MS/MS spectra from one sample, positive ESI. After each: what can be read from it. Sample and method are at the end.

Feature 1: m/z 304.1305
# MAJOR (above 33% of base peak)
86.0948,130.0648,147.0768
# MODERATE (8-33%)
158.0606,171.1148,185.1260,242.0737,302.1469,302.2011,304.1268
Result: Fragments: 158.0606 C10H8NO+, 147.0768 C5H11N2O3+, 130.0648 C9H8N+. C15H18N3O4+; most likely C15H17N3O4 as [M+H]+. No structure assigned. Retention 2.4 min.

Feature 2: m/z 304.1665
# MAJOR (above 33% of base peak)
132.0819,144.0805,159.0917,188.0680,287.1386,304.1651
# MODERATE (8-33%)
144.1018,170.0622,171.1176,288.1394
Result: Neutral losses: NH3 to 287.1386. Fragments: 287.1386 C16H19N2O3+, 159.0917 C10H11N2+, 144.1018 C7H14NO2+, 144.0805 C10H10N+. C16H22N3O3+; most likely C16H21N3O3 as [M+H]+. No structure assigned. Retention 2.5 min.

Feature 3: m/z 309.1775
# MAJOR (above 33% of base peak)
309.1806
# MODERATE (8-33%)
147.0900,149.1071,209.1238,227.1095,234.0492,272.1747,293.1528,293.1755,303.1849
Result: No annotation. Retention 2.5 min.

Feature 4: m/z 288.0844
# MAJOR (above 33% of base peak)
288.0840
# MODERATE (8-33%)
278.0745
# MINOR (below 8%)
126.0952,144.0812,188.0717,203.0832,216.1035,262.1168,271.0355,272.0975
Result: Ion formula C13H15NNaO5+; adduct and structure open. This ion alone may not settle the call. Retention 2.5 min.

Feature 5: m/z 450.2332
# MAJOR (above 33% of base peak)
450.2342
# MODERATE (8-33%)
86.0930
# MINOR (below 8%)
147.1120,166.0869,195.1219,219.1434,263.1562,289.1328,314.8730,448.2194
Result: Best ion formula, uncertain: C19H33N5NaO6+. This ion alone may not settle the call. Retention 2.6 min.

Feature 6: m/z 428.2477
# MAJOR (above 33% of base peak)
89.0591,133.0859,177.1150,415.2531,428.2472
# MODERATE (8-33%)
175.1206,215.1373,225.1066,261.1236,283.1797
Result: Small ions: 133.0859 C6H13O3+, 89.0591 C4H9O2+. Possible markers: 133.0859 (polyethylene glycol unit), 89.0591 (polyethylene glycol unit). Retention 2.6 min.

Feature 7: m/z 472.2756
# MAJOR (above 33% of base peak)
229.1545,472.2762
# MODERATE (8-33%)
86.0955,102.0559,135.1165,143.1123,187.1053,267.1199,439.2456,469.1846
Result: Best ion formula, uncertain: C20H42NO11+. This scan alone may not settle the call. Retention 2.7 min.

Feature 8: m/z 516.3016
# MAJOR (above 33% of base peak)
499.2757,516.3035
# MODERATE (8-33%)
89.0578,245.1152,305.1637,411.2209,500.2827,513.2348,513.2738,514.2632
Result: Neutral losses: NH3 to 499.2757. C22H46NO12+; most likely C22H42O12 as [M+NH4]+. No structure assigned. This scan alone may not settle the call. Retention 2.7 min.
Possible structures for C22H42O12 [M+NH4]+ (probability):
- OCCOCCOCCOCCOC1COC2C(OCCOCCOCCOCCO)COC12 (0.33)
- O=C(CCCCC(=O)OCCOCCOCCOCCO)OCCOCCOCCOCCO (0.05)
- none of these (0.62)

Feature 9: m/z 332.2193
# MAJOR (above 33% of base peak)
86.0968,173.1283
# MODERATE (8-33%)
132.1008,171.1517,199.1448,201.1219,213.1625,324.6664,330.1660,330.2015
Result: Small ions: 86.0968 C5H12N+. Possible markers: 86.0968 (leucine or isoleucine immonium). Retention 2.7 min.

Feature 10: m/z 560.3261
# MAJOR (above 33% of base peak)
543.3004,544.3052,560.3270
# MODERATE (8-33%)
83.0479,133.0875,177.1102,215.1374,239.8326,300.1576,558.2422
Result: Neutral losses: NH3 to 543.3004. Ion formula C24H50NO13+; adduct and structure open. This scan alone may not settle the call. Retention 2.8 min.

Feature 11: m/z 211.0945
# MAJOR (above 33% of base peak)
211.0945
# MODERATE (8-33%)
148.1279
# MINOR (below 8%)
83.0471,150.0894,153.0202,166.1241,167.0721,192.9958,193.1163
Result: Ion formula C9H16NaO4+; adduct and structure open. This ion alone may not settle the call. Retention 3.1 min.

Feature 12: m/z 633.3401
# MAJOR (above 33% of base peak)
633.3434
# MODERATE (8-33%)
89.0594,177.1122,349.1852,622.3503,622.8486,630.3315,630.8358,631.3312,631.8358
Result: Small ions: 89.0594 C4H9O2+. Possible markers: 89.0594 (polyethylene glycol unit). Retention 3.4 min.

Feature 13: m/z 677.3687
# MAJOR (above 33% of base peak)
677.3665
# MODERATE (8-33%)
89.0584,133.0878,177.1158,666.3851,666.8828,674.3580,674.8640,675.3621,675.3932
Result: Unknown. Retention 3.5 min.

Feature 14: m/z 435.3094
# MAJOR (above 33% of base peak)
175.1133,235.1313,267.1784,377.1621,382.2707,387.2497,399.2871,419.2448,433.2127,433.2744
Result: Neutral losses: 2 H2O to 399.2871. Peaks explained: 399.2871 C26H39O3+, 387.2497 C24H35O4+, 235.1313 C14H19O3+. Best ion formula, uncertain: C26H43O5+. Much of the strong signal is not assigned to this ion. Retention 4.3 min.

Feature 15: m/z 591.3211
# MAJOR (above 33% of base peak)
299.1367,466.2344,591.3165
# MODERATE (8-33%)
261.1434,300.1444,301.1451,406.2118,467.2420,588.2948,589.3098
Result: Candidate ion formulas, none certain: C30H47N4O6S+ (score 0.11, explains 80%). Retention 4.3 min.

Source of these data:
Species: Homo sapiens
Mass spectrometer: maXis impact HD
Extract: 90% ethanol-water
Material: stool (fecal swab)
Method: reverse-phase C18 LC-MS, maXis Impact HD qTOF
Data set: American Gut Phase 1 - Metabolomics
